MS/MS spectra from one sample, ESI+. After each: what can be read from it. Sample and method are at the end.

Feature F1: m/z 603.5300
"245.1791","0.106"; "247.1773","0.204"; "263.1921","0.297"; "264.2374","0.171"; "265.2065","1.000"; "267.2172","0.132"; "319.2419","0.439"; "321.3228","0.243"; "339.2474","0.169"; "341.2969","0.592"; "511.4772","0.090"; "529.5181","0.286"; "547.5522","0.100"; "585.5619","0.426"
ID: Ion formula probably C39H71O4+. This scan alone may not settle the call. Retention 3280 s.

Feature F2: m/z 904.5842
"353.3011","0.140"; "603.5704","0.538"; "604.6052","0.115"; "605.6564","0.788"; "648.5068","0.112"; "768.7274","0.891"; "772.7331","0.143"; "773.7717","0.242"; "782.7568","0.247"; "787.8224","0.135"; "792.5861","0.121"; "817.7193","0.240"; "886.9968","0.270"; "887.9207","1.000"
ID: Ion formula probably C47H87NO13P+. This scan alone may not settle the call. Much of the strong signal is not assigned to this ion. Retention 3267 s.

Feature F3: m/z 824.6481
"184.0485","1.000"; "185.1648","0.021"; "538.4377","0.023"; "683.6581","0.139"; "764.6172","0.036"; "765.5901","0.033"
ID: Ion formula probably C48H91NO7P+. Likely class: Glycerophospholipids. This scan alone may not settle the call. Confidence 0.90. Retention 3240 s.

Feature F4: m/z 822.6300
"184.0002","1.000" <C3H7NO6P+>; "461.3958","0.063" <C30H53O3+>; "549.5645","0.059"; "551.5840","0.068"; "637.5679","0.067"; "642.6385","0.648" <C40H84NO4+ (loss of C8H5O3P)>; "644.6495","0.083"; "660.6383","0.257"; "681.5825","0.677" <C45H77O4+ (loss of C3H12NO3P)>; "763.5690","0.487"; "764.5988","0.083"; "779.6498","0.185"; "780.5229","0.052"; "804.5715","0.079"
ID: Ion formula probably C48H89NO7P+. Retention 3297 s.

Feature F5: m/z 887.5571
"269.2282","0.026"; "282.9666","0.324"; "341.3334","0.052"; "343.2364","0.026"; "603.4282","0.022"; "605.5657","0.146" <C43H73O+>; "627.5342","1.000" <C41H71O4+>; "628.4028","0.021"; "645.6860","0.020"; "869.6402","0.021"
ID: Ion C45H85NaO13P+, likely [M+Na]+ of C45H85O13P; structure open. This scan alone may not settle the call. Confidence 0.86. Retention 3275 s.

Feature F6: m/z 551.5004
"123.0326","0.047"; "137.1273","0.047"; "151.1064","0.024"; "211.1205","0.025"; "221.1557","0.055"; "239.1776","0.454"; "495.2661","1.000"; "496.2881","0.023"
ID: The ion is C35H67O4+. This scan alone may not settle the call. Retention 3219 s.

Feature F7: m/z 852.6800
"184.0183","0.372"; "185.0495","0.033"; "551.5442","0.021"; "579.5184","0.026"; "653.5692","0.098"; "709.6696","0.065"; "710.6559","0.115" <C44H89NO3P+ (loss of C6H6O4)>; "711.6534","1.000"; "793.5898","0.032"; "794.6149","0.068"; "834.6009","0.021"; "835.5967","0.031"; "852.6873","0.095" <C50H95NO7P+ precursor>
ID: Ion C50H95NO7P+, likely [M+H]+ of C50H94NO7P; structure open. Likely class: Glycerophospholipids. This scan alone may not settle the call. Confidence 0.80. Retention 3290 s.

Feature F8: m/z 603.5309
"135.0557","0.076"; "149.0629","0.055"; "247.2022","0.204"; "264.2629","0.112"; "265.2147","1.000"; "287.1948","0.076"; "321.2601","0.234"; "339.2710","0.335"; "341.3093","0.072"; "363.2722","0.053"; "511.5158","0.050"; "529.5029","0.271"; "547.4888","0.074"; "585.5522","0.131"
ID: Ion formula probably C39H71O4+. Retention 3217 s.

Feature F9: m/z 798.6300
"184.0262","1.000" <C8H9O3P+•>; "184.9502","0.067"; "459.2657","0.060"; "460.2626","0.054"; "613.5535","0.077" <C41H73O3+ (loss of C5H16NO4P)>; "657.6367","0.417"; "664.5447","0.036"; "738.6242","0.207"; "739.5880","0.481" <C43H82NO6P+•>; "740.5264","0.048"; "755.5542","0.154"; "763.4894","0.043"; "780.6300","0.045"; "781.6216","0.038"
ID: Ion formula probably C46H89NO7P+. This scan alone may not settle the call. Confidence 0.56. Retention 3289 s.

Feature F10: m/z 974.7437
"632.7490","0.156"; "650.6678","1.000" <C47H86+•>; "651.6041","0.022"; "812.8263","0.119"; "838.6468","0.141" <C49H90O10+•>; "843.8550","0.056"; "956.8063","0.180"; "974.7322","0.040"
ID: Ion formula probably C54H104NO13+. This scan alone may not settle the call. Confidence 0.70. Retention 3245 s.

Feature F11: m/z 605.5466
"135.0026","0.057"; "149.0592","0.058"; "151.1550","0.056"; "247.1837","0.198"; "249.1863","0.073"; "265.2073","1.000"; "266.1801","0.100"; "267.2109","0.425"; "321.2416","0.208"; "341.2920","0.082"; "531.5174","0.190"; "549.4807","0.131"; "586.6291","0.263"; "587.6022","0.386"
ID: Ion formula probably C39H73O4+. This scan alone may not settle the call. Retention 3273 s.

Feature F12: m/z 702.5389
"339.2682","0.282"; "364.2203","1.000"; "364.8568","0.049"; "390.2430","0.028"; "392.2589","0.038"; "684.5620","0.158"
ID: Ion formula probably C39H77NO7P+. This scan alone may not settle the call. Retention 3256 s.

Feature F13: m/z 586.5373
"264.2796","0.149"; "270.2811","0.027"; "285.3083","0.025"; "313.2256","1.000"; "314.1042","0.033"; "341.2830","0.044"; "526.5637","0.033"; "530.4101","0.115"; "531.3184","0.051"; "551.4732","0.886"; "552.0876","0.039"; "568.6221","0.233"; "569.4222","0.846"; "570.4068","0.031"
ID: Ion formula probably C35H72NO5+. This scan alone may not settle the call. Much of the strong signal is not assigned to this ion. Retention 3216 s.

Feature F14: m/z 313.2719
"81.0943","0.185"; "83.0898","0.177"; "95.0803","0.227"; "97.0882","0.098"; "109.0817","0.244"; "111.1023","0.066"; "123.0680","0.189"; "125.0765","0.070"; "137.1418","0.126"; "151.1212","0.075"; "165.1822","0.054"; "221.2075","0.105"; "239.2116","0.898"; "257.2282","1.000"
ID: Ion formula probably C19H37O3+. This scan alone may not settle the call. Much of the strong signal is not assigned to this ion. Retention 3218 s.

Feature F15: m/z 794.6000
"184.0002","1.000" <C3H7NO6P+>; "264.2115","0.211"; "265.2179","0.131"; "389.2715","0.074"; "406.2751","0.192"; "612.6309","0.106"; "613.6204","0.499"; "614.6233","0.235"; "615.6312","0.069"; "631.6324","0.143" <C43H83O2+ (loss of C3H2NO5P)>; "632.6145","0.070"; "653.5724","0.721"; "735.5482","0.344" <C43H78NO6P+•>; "776.6377","0.043"
ID: Ion formula probably C46H85NO7P+. This scan alone may not settle the call. Confidence 0.70. Retention 3259 s.

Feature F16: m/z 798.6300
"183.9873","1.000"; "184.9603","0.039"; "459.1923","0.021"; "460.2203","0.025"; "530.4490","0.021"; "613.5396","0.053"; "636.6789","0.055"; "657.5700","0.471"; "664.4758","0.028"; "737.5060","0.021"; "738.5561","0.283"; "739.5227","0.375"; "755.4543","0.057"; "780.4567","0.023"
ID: Ion formula probably C46H89NO7P+. This scan alone may not settle the call. Retention 3224 s.

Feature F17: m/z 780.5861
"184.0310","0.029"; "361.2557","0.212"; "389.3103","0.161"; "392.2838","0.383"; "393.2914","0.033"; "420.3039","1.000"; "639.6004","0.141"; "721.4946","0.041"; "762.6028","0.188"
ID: Ion formula probably C45H83NO7P+. Retention 3265 s.

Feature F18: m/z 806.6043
"184.0032","0.044"; "361.2505","0.026"; "387.2779","0.363"; "392.2762","0.043" <C23H38NO4+>; "420.3081","1.000" <C25H42NO4+>; "421.3355","0.021"; "446.2935","0.148" <C27H43O3P+•>; "665.5875","0.105" <C45H77O3+ (loss of C2H8NO4P)>; "788.5900","0.154" <C47H83NO6P+ (loss of H2O)>
ID: Ion C47H85NO7P+, likely [M+H]+ of C47H84NO7P; structure open. Likely class: Glycerophospholipids. This scan alone may not settle the call. Confidence 0.81. Retention 3233 s.

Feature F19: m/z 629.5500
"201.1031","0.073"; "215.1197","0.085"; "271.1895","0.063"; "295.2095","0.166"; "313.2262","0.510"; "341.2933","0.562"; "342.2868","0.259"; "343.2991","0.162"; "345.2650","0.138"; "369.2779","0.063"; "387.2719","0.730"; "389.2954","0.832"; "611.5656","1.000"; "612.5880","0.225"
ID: Ion formula probably C41H73O4+. This scan alone may not settle the call. Much of the strong signal is not assigned to this ion. Retention 3231 s.

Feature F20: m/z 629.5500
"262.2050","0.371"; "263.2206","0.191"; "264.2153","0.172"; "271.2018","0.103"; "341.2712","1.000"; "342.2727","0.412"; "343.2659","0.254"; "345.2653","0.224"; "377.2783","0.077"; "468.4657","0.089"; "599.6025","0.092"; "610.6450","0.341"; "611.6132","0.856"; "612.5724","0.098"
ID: Ion formula probably C41H73O4+. This scan alone may not settle the call. Retention 3295 s.

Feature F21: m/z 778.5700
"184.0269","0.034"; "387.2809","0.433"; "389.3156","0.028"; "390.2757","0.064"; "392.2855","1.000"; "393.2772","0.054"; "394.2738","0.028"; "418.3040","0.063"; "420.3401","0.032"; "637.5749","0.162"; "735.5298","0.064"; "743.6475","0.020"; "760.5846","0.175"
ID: The ion is C45H81NO7P+. Retention 3261 s.

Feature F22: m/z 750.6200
"184.0120","0.781"; "184.9952","0.257"; "185.9941","0.097"; "359.2275","0.086"; "361.2348","0.172" <C22H33O4+>; "364.2265","1.000" <C24H30NO2+>; "365.2129","0.083"; "387.2720","0.427" <C21H39O6+>; "390.2332","0.718"; "392.2750","0.363"; "609.5458","0.146" <C38H73O5+ (loss of C7H11NO2)>; "626.5798","0.276"; "707.5808","0.071" <C43H79O7+ (loss of C2H5N)>; "732.5546","0.328"
ID: Tentatively the lipid HexCer 39:2;O2 (C45H85NO8, [M+H-H2O]+). Confidence 0.52. Retention 3288 s.

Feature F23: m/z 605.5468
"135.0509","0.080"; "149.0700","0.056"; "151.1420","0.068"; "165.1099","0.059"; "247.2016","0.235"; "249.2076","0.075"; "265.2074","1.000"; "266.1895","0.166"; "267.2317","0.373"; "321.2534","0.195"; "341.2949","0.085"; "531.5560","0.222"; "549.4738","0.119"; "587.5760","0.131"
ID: Ion formula probably C39H73O4+. Retention 3210 s.

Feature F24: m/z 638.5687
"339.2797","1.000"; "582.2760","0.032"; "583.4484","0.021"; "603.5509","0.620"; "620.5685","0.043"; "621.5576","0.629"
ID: Ion formula probably C39H76NO5+. Much of the strong signal is not assigned to this ion. Retention 3209 s.

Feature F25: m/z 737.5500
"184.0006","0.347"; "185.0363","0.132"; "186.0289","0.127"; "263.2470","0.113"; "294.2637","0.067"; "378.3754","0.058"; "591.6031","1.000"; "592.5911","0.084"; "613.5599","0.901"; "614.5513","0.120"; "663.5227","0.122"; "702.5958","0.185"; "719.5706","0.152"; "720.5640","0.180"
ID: Ion formula probably C42H78N2O6P+. This scan alone may not settle the call. Retention 3268 s.

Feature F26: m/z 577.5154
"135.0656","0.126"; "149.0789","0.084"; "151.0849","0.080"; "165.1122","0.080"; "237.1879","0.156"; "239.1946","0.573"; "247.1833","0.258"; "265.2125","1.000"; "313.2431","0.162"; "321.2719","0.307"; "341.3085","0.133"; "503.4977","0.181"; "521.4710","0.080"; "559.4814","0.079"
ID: Ion formula probably C37H69O4+. Retention 3248 s.

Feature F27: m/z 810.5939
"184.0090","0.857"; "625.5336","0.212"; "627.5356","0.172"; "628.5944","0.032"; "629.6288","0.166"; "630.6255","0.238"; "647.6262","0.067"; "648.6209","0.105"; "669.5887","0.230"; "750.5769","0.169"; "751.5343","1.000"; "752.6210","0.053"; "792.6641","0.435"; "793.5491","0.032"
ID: Ion formula probably C46H85NO8P+. This scan alone may not settle the call. Retention 3243 s.

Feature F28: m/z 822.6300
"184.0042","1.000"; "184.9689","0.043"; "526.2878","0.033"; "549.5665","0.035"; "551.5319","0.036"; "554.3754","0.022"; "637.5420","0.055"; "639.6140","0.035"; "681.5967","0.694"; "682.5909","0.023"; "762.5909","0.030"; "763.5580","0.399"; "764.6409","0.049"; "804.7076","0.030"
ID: The ion is C48H89NO7P+. This scan alone may not settle the call. Retention 3229 s.

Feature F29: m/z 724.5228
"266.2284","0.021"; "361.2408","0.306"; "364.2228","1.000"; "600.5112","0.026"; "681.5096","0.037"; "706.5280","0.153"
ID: Ion formula probably C41H75NO7P+. This scan alone may not settle the call. Confidence 0.80. Retention 3236 s.

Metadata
Organism: Homo sapiens
Acquired on: LTQ Orbitrap Velos
Preparation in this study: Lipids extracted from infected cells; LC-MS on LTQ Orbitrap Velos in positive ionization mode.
Strain: 2B4
Time: 36 h post-infection
Treatment: mock infection
Material: cells
Method: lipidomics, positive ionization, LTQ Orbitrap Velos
Dose: MOI 5
Project: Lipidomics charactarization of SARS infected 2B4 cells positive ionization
Tags: proteomics
